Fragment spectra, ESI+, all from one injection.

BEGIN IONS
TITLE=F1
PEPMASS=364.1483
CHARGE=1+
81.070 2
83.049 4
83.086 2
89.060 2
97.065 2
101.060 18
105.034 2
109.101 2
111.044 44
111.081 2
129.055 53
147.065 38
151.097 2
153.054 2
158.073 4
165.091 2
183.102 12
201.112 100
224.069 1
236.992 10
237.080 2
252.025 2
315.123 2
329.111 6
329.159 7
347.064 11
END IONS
Fragments with one fitting formula: 147.065 C6H11O4+, 129.055 C6H9O3+, 111.044 C6H7O2+, 101.060 C5H9O2+. Candidate ion formulas, none certain: C15H23N3NaO6+ 0.08. Eluted at 10.0 min.

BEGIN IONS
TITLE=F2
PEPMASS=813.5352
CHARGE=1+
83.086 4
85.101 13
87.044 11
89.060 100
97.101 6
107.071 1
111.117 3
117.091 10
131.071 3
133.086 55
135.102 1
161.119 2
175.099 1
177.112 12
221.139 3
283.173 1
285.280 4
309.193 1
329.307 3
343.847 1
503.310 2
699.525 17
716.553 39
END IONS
Fragments with one fitting formula: 133.086 C6H13O3+, 117.091 C6H13O2+, 97.101 C7H13+, 89.060 C4H9O2+, 87.044 C4H7O2+, 85.101 C6H13+. Possible markers: 133.086 (polyethylene glycol unit), 89.060 (polyethylene glycol unit). Eluted at 10.0 min.

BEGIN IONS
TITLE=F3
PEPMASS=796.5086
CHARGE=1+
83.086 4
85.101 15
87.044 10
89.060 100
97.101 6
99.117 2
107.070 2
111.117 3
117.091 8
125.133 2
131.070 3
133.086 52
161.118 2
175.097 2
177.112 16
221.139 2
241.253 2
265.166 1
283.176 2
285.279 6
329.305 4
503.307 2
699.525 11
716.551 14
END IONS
[M+NH4]+ of C36H74O15S; a weak lead is CCCCCCCCCCCCCCOCCOCCOCCOCCOCCOCCOCCOCCOCCOCCOCCOS(=O)(=O)O or something close to it. Estimated probability 0.57. Eluted at 10.0 min.
Annotated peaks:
- 85.101: C6H13+
- 87.044: C4H7O2+
- 89.060: C4H9O2+
- 97.101: C7H13+
- 117.091: C6H13O2+
- 133.086: C6H13O3+
- 177.112: C8H17O4+
- 285.279: C18H37O2+
- 329.305: C20H41O3+
- 699.525: C36H75O12+ (loss of H3NO3S)
Ranked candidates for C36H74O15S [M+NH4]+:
- CCCCCCCCCCCCCCOCCOCCOCCOCCOCCOCCOCCOCCOCCOCCOCCOS(=O)(=O)O 57%
- other 43%

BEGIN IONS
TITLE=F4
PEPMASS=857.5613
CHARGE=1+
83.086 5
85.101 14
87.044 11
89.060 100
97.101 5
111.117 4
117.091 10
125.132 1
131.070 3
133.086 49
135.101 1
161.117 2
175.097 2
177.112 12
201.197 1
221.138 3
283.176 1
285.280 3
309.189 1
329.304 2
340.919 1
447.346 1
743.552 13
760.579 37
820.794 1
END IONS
Fragments with one fitting formula: 133.086 C6H13O3+, 117.091 C6H13O2+, 89.060 C4H9O2+, 87.044 C4H7O2+, 85.101 C6H13+, 83.086 C6H11+. Possible markers: 133.086 (polyethylene glycol unit), 89.060 (polyethylene glycol unit). Eluted at 10.0 min.

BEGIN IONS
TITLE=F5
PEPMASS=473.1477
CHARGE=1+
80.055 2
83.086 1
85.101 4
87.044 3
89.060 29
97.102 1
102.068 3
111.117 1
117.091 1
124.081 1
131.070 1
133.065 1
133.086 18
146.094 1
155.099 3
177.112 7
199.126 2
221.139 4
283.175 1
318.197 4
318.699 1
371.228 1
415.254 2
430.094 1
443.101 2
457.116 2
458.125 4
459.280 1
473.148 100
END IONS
Fragments with one fitting formula: 133.086 C6H13O3+, 89.060 C4H9O2+, 87.044 C4H7O2+, 85.101 C6H13+. Possible markers: 133.086 (polyethylene glycol unit), 89.060 (polyethylene glycol unit). Eluted at 10.1 min.

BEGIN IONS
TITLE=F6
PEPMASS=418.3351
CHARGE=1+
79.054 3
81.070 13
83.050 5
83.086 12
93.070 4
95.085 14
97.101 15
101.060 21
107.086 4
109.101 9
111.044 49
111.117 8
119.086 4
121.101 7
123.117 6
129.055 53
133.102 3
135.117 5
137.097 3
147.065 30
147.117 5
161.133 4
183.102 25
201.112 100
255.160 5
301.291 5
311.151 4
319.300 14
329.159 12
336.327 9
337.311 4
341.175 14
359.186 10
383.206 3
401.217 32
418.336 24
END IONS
Fragments with one fitting formula: 147.065 C6H11O4+, 129.055 C6H9O3+, 123.117 C9H15+, 121.101 C9H13+, 111.117 C8H15+, 111.044 C6H7O2+, 109.101 C8H13+, 101.060 C5H9O2+, 97.101 C7H13+, 95.085 C7H11+, 83.086 C6H11+, 83.050 C5H7O+, 81.070 C6H9+. Eluted at 10.1 min.

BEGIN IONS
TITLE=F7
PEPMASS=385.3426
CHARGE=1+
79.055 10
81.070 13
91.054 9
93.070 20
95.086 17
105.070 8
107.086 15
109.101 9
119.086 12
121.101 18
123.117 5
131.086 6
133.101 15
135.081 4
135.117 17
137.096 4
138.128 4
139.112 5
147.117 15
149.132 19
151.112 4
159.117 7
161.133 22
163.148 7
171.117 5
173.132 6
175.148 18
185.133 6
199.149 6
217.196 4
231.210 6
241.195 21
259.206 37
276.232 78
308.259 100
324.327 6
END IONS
Tentative composition C22H45N2O3+. The call may need more than this one scan. Estimated probability 0.66. Eluted at 10.2 min.
Annotated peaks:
- 79.055: C6H7+
- 81.070: C6H9+
- 91.054: C7H7+
- 93.070: C7H9+
- 95.086: C7H11+
- 105.070: C8H9+
- 107.086: C8H11+
- 109.101: C8H13+
- 119.086: C9H11+
- 121.101: C9H13+
- 123.117: C9H15+
- 131.086: C10H11+
- 133.101: C10H13+
- 135.081: C9H11O+
- 135.117: C10H15+
- 137.096: C9H13O+
- 138.128: C9H16N+
- 139.112: C9H15O+
- 147.117: C11H15+
- 149.132: C11H17+
- 151.112: C10H15O+
- 159.117: C12H15+
- 161.133: C12H17+
- 163.148: C12H19+
- 171.117: C13H15+
- 173.132: C13H17+
- 175.148: C13H19+
- 185.133: C14H17+
- 199.149: C15H19+
- 308.259: C19H34NO2+ (loss of C3H11NO)
- 324.327: C21H42NO+ (loss of CH3NO2)

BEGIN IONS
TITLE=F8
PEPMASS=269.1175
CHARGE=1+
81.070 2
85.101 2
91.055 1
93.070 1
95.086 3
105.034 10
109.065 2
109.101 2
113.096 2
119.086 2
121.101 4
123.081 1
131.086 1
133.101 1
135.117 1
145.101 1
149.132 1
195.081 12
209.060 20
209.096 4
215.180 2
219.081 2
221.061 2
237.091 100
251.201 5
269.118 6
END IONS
Likely formula C17H16O3 ([M+H]+, ion C17H17O3+). Estimated probability 0.89. Eluted at 10.3 min.
Annotated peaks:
- 105.034: C7H5O+
- 121.101: C9H13+
- 195.081: C14H11O+ (loss of C3H6O2)
- 209.060: C14H9O2+ (loss of C3H8O)
- 209.096: C15H13O+ (loss of C2H4O2)
- 237.091: C16H13O2+ (loss of CH4O)
- 269.118: C17H17O3+ precursor

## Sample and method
Source given for the study: environmental samples
MS platform: Q Exactive
Study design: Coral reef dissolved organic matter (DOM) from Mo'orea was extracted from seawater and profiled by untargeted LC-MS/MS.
Material: seawater DOM (PPL extract)
Method: Q Exactive LC-MS/MS, PPL extract
Setting: coral reef, Mo'orea
Title: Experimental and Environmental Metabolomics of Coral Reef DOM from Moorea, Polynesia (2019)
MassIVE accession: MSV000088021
